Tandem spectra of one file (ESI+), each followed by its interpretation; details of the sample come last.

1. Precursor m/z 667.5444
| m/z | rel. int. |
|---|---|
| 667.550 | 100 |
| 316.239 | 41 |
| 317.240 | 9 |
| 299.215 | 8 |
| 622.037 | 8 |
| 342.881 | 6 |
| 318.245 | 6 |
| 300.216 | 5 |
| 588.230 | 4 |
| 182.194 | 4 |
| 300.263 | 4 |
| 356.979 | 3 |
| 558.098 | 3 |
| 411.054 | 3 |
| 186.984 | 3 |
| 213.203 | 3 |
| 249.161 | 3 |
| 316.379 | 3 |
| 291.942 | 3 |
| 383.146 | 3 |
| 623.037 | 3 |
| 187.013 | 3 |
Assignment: No confident formula. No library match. Retention 6.9 min.

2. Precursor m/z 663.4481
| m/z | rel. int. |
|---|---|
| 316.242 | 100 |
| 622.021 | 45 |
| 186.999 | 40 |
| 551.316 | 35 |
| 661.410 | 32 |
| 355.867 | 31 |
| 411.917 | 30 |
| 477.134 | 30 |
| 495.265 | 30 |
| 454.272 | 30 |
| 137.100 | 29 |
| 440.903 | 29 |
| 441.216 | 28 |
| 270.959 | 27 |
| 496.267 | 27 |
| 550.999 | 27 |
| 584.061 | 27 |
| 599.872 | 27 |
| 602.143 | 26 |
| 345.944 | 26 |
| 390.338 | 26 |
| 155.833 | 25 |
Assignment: Tentative composition C42H64O4P+. Another ion of the same compound would help confirm this. Much of the strong signal is not assigned to this ion. Retention 7.0 min.

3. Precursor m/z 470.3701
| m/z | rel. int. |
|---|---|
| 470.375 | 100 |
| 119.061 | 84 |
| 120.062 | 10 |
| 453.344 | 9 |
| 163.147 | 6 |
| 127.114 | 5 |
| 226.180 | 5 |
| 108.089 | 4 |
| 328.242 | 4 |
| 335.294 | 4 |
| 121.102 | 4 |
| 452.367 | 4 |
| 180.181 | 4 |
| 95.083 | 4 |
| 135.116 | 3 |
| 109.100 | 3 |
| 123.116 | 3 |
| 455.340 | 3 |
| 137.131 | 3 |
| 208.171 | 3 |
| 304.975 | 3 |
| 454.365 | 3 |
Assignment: Losses from the precursor: NH3 to 453.344. Candidate ion formulas, none certain: C29H48N3O2+, score 0.80. Under C29H48N3O2+: fragments: 453.344 C29H45N2O2+, 452.367 C29H46N3O+, 335.294 C22H39O2+, 328.242 C20H30N3O+, 226.180 C13H24NO2+, 163.147 C12H19+, 135.116 C10H15+, 127.114 C8H15O+, 121.102 C9H13+, 119.061 C7H7N2+, 109.100 C8H13+. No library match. Retention 7.0 min.

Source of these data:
Instrument: impact
Material: sea surface water
Method: injection 20 uL
Extract: carbon solid-phase filter
Title: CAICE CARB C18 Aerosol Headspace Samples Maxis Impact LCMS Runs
